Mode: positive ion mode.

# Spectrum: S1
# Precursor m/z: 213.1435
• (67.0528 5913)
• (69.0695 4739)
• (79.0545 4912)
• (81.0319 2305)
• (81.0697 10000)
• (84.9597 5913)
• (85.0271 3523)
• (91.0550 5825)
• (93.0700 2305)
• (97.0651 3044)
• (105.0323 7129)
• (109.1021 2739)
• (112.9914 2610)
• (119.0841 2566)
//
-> Low-mass fragments fit 109.1021 C8H13+, 93.0700 C7H9+, 81.0697 C6H9+, 79.0545 C6H7+, 69.0695 C5H9+. It comes off at 374 s.

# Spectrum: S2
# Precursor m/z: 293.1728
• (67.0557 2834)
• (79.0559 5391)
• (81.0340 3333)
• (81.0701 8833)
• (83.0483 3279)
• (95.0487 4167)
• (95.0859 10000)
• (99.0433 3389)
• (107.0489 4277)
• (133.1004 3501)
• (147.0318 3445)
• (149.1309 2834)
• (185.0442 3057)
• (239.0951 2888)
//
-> Best ion formula, uncertain: C15H26NaO4+. Some main peaks are unassigned, so the spectrum may be mixed. It comes off at 383 s.

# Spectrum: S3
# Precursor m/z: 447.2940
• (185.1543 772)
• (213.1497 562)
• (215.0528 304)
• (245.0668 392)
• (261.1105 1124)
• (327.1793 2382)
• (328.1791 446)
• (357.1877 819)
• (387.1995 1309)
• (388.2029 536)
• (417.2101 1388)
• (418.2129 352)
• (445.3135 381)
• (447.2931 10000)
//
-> Not annotated. It comes off at 367 s.

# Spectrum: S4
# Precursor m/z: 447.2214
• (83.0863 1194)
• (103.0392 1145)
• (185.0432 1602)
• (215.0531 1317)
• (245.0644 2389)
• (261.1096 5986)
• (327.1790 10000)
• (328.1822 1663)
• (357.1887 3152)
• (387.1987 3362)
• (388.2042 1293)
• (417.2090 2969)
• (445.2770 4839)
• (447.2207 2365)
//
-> Losses from the precursor: CH2O to 417.2090, C2H4O2 to 387.1987. Low-mass fragments fit 103.0392 C4H7O3+, 83.0863 C6H11+. It comes off at 378 s.

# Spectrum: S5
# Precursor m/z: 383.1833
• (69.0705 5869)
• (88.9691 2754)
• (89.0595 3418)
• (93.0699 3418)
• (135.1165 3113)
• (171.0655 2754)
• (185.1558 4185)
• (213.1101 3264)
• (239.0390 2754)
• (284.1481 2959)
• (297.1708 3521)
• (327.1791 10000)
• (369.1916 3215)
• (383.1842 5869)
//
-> Low-mass fragments fit 135.1165 C10H15+, 93.0699 C7H9+, 89.0595 C4H9O2+, 69.0705 C5H9+. Commonly read as 89.0595 (polyethylene glycol unit), though other structures fit. It comes off at 387 s.

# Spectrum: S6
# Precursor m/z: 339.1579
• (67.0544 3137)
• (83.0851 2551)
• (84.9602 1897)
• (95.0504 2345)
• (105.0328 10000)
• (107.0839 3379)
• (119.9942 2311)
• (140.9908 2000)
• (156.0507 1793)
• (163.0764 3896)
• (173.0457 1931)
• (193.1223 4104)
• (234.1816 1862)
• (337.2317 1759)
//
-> Low-mass fragments fit 83.0851 C6H11+, 67.0544 C5H7+. It comes off at 384 s.

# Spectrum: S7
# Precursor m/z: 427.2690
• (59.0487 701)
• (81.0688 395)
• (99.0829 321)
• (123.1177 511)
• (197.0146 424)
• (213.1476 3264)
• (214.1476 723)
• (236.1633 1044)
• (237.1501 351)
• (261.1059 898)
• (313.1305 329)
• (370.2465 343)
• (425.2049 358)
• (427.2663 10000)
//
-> Low-mass fragments fit 123.1177 C9H15+, 59.0487 C3H7O+. It comes off at 365 s.

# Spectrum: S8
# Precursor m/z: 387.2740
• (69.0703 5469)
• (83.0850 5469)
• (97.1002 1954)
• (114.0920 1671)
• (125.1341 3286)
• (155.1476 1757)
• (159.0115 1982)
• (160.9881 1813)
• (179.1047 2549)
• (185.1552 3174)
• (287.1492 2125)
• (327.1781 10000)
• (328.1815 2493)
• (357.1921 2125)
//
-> Low-mass fragments fit 114.0920 C6H12NO+, 97.1002 C7H13+, 83.0850 C6H11+, 69.0703 C5H9+. It comes off at 373 s.

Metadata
Organism or sample type: Pseudomonas psychrophila
Study design: Pseudomonas psychrophila JB418 was grown on 10% cheese curd agar and extracted with acetonitrile for LC-MS/MS. Individual biological replicates, a pooled replicate, medium controls and solvent blanks were analysed.
Extract: acetonitrile
Method: Bruker Impact II qTOF, 100% methanol
Medium: 10% cheese curd agar
Strain: JB418
Data set: 20200311 Pseudomonas psychrophila sp JB418 MS2
Keywords: Pseudomonas psychrophila
